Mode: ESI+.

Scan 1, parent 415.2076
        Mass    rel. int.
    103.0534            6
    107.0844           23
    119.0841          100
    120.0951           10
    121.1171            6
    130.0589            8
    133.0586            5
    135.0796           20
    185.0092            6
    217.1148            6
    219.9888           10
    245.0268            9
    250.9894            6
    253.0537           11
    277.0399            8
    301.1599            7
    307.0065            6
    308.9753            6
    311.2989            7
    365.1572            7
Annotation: Tentative composition C22H32NaO6+. RT 264 s.
Peak assignments: 301.1599 C13H26NaO6+ loss of C9H6; 185.0092 C7H5O6+

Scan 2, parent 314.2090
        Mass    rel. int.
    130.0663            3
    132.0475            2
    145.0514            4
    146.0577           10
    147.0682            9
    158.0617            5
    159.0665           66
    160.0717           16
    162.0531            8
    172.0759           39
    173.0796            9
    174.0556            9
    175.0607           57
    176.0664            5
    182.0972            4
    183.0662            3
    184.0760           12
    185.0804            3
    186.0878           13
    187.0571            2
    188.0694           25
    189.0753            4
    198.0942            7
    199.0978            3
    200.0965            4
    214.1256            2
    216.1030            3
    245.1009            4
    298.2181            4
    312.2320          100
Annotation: Likely formula C20H27NO2 ([M+H]+, ion C20H28NO2+). Class: Quinolines and derivatives. RT 297 s.
Peak assignments: 188.0694 C11H10NO2+ loss of C9H18; 184.0760 C12H10NO+ loss of C8H18O; 182.0972 C13H12N+ loss of C7H16O2; 174.0556 C10H8NO2+ loss of C10H20; 172.0759 C11H10NO+ loss of C9H18O; 162.0531 C9H8NO2+ loss of C11H20; 158.0617 C10H8NO+ loss of C10H20O
Possible structures for C20H27NO2 [M+H]+ (probability): 1-hydroxy-2-[(Z)-undec-4-enyl]quinolin-4-one, CCCCCCC=CCCCc1cc(=O)c2ccccc2n1O: 30%; none of these: 70%

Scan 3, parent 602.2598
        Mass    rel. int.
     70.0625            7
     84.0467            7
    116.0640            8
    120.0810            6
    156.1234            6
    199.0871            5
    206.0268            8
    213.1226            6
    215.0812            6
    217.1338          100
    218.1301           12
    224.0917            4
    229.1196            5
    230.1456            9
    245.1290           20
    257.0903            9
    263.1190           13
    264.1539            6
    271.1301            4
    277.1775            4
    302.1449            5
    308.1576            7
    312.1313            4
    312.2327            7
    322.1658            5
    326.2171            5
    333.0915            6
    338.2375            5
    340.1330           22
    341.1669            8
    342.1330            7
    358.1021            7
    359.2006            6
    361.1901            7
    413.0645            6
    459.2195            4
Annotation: Likely formula C29H39N5O7S ([M+H]+, ion C29H40N5O7S+). This scan alone may not settle the call. RT 178 s.
Peak assignments: 413.0645 C21H17O7S+ loss of C8H23N5; 358.1021 C17H16N3O6+; 230.1456 C9H20N5S+; 217.1338 C13H17N2O+; 213.1226 C10H17N2O3+; 206.0268 C10H8NO2S+; 156.1234 C6H14N5+; 120.0810 C8H10N+
Possible structures for C29H39N5O7S [M+H]+ (probability): CSCCC(NC(=O)C1CCC(=O)N1)C(=O)N1CCCC1C(=O)NC(Cc1ccccc1)C(=O)N1CCCC1C(=O)O (in silico): 16%; none of these: 84%

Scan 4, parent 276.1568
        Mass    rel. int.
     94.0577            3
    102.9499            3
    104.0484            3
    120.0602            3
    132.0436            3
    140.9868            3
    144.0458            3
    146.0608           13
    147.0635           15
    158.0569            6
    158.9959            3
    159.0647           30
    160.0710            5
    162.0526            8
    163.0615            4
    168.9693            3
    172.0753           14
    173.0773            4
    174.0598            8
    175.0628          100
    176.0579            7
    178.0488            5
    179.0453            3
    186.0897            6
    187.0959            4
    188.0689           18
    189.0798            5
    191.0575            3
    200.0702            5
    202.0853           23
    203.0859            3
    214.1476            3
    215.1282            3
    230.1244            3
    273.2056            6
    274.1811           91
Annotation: Likely formula C16H21NO3 ([M+H]+, ion C16H22NO3+). Class: Quinolines and derivatives. RT 242 s.
Peak assignments: 202.0853 C12H12NO2+ loss of C4H10O; 188.0689 C11H10NO2+ loss of C5H12O; 186.0897 C12H12NO+ loss of C4H10O2; 178.0488 C9H8NO3+ loss of C7H14; 172.0753 C11H10NO+ loss of C5H12O2; 146.0608 C9H8NO+ loss of C7H14O2
Possible structures (probability): 2-heptyl-1,3-dihydroxyquinolin-4-one, CCCCCCCc1c(O)c(=O)c2ccccc2n1O as [M+H]+: 14%; 1-hydroxy-2-(7-hydroxyheptyl)quinolin-1-ium-4-ol, OCCCCCCCc1cc(O)c2ccccc2[n+]1O as [M+H]+: 11%; 3-hydroxy-2-(7-hydroxyheptyl)-1H-quinolin-4-one, OCCCCCCCc1nc2ccccc2c(O)c1O as [M+H]+ (in silico): 11%; none of these: 64%

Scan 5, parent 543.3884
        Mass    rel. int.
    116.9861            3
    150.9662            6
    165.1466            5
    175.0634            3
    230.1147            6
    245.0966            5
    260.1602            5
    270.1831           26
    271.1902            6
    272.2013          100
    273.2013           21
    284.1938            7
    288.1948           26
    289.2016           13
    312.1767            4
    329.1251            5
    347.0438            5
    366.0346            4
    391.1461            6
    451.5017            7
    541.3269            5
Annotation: Tentative composition C36H51N2O2+. RT 270 s.
Peak assignments: 288.1948 C18H26NO2+; 272.2013 C18H26NO+; 270.1831 C18H24NO+; 245.0966 C18H13O+

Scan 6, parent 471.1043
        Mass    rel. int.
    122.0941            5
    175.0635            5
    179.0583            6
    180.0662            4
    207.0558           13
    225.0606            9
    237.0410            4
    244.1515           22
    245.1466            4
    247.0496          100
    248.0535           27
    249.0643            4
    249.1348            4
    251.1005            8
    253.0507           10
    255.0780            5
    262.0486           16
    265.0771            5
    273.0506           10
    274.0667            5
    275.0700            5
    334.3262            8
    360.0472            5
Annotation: Tentative composition C26H16N4NaO4+. This scan alone may not settle the call. RT 203 s.
Peak assignments: 273.0506 C16H10NaO3+ loss of C10H6N4O; 207.0558 C13H7N2O+

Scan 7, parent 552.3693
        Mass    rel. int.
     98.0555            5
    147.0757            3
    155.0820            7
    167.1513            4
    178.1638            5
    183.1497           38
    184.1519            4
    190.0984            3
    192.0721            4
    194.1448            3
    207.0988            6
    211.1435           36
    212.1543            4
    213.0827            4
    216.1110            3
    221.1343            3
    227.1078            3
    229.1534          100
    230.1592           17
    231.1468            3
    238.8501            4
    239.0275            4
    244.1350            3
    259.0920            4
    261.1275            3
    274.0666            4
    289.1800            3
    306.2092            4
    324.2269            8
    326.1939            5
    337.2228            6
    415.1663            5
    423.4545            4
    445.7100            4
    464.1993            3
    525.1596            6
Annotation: Likely formula C28H49N5O6 ([M+H]+, ion C28H50N5O6+). RT 176 s.
Peak assignments: 337.2228 C17H29N4O3+; 326.1939 C17H28NO5+; 229.1534 C11H21N2O3+; 213.0827 C4H13N4O6+; 211.1435 C11H19N2O2+; 207.0988 C7H15N2O5+; 183.1497 C10H19N2O+; 155.0820 C7H11N2O2+
Possible structures for C28H49N5O6 [M+H]+ (probability): CCC(C)C(N)C(=O)N1CCCC1C(=O)NC(C(=O)N1CCCC1C(=O)NC(C(=O)O)C(C)CC)C(C)CC (in silico): 15%; CC(C)CC(N)C(=O)N1CCCC1C(=O)NC(CC(C)C)C(=O)N1CCCC1C(=O)NC(CC(C)C)C(=O)O: 7%; none of these: 78%

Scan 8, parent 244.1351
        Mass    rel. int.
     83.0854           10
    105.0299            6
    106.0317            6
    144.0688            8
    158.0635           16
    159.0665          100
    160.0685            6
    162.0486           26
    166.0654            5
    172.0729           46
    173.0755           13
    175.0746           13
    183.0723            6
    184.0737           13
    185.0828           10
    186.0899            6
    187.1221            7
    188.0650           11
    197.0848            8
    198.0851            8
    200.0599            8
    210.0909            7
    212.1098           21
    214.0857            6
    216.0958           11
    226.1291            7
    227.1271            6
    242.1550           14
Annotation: Likely formula C15H17NO2 ([M+H]+, ion C15H18NO2+). RT 205 s.

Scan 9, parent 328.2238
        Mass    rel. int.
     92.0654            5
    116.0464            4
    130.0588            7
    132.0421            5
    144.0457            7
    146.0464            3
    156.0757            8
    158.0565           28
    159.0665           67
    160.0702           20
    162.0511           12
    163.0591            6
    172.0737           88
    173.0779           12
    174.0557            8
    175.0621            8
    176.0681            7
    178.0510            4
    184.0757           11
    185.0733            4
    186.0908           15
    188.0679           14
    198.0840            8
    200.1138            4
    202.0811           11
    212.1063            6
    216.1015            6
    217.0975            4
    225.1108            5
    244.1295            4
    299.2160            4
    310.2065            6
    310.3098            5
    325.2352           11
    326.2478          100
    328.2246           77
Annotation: Likely formula C21H29NO2 ([M+H]+, ion C21H30NO2+). RT 299 s.

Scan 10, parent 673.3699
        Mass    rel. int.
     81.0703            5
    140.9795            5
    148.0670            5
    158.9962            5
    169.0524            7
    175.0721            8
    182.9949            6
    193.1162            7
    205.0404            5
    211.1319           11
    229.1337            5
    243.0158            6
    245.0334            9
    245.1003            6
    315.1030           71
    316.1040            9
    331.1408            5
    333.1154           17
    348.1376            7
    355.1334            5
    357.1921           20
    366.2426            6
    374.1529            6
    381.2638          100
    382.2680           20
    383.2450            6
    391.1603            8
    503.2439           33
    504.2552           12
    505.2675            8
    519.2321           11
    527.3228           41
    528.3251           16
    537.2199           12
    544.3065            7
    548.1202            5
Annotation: [M+Na]+ of C32H58O13; a weak lead is Rha-Rha-C10-C10, CCCCCCCC(CC(=O)O)OC(=O)CC(CCCCCCC)OC1OC(C)C(O)C(O)C1OC1OC(C)C(O)C(O)C1O or something close to it. Class: Fatty Acyls. RT 295 s.
Peak assignments: 383.2450 C21H35O6+; 331.1408 C15H23O8+; 243.0158 C9H7O8+; 175.0721 C9H12NaO2+; 140.9795 C3H2NaO5+; 81.0703 C6H9+
Possible structures for C32H58O13 [M+Na]+ (probability): Rha-Rha-C10-C10, CCCCCCCC(CC(=O)O)OC(=O)CC(CCCCCCC)OC1OC(C)C(O)C(O)C1OC1OC(C)C(O)C(O)C1O: 63%; CCCCCCCC(CC(=O)O)OC(=O)CC(CCCCCCC)OC1OC(C)C(O)C(OC2OC(C)C(O)C(O)C2O)C1O: 6%; CCCCCCCC(CC(=O)O)OC(=O)CC(CCCCCCC)OC1(OC2OC(C)C(O)C(O)C2O)COC(C)C(O)C1O: 5%; CCCCCC(C)C(CC(=O)O)OC(=O)CC(OC1OC(C)C(O)C(O)C1OC1OC(C)C(O)C(O)C1O)C(C)CCCCC: 4%; none of these: 22%

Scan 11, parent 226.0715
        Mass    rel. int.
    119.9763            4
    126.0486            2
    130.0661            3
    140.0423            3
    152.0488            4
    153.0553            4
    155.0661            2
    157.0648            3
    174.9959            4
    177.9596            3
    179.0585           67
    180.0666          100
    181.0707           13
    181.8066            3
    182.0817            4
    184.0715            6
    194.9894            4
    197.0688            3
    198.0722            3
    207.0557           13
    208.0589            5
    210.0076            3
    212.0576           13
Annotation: Tentatively phenazine-1-carboxylic acid, O=C(O)c1cccc2nc3ccccc3nc12 (C13H8N2O2, [M+H]+). The selected precursor is its M+1 isotope peak. RT 224 s.

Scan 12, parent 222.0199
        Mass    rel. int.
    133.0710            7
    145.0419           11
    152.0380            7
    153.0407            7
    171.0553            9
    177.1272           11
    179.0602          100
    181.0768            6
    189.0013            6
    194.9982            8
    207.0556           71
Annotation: Reads as metal adduct ion. RT 201 s.

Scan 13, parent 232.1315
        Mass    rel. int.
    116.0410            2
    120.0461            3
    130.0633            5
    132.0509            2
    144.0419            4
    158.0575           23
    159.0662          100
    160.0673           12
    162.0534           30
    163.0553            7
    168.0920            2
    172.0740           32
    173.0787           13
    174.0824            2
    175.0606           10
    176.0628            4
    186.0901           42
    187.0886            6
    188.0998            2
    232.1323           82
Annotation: Tentatively 1-hydroxy-2-pentylquinolin-4-one, CCCCCc1cc(=O)c2ccccc2n1O (C14H17NO2, [M+H]+). Class: Quinolines and derivatives. RT 201 s.
Peak assignments: 232.1323 C14H18NO2+ precursor; 186.0901 C12H12NO+ loss of C2H6O; 172.0740 C11H10NO+ loss of C3H8O; 162.0534 C9H8NO2+ loss of C5H10; 130.0633 C9H8N+ loss of C5H10O2
Possible structures for C14H17NO2 [M+H]+ (probability): 1-hydroxy-2-pentylquinolin-4-one, CCCCCc1cc(=O)c2ccccc2n1O: 58%; none of these: 42%

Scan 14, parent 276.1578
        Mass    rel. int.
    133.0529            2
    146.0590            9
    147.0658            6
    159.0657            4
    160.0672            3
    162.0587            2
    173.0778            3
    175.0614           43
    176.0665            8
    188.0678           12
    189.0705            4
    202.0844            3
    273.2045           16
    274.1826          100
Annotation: Likely formula C16H21NO3 ([M+H]+, ion C16H22NO3+). Much of the strong signal is not assigned to this ion. RT 264 s.

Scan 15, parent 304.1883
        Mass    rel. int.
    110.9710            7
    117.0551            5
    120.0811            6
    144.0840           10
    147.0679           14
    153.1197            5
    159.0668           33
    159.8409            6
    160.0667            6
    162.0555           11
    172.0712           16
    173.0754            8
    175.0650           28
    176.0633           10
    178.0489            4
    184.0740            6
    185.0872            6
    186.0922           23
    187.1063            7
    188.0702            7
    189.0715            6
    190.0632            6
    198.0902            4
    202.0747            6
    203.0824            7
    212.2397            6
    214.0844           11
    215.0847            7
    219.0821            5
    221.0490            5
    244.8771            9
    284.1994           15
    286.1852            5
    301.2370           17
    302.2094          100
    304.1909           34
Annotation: Ion formula C18H26NO3+; adduct and structure open. Much of the strong signal is not assigned to this ion. RT 283 s.

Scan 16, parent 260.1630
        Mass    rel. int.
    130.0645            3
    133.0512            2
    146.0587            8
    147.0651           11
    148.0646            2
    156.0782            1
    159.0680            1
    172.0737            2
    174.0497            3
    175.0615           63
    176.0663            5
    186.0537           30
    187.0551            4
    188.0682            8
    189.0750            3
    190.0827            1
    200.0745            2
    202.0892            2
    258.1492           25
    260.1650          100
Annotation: Likely formula C16H21NO2 ([M+H]+, ion C16H22NO2+). RT 259 s.

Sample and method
Species: Pseudomonas aeruginosa
MS platform: microTOF LC
Sample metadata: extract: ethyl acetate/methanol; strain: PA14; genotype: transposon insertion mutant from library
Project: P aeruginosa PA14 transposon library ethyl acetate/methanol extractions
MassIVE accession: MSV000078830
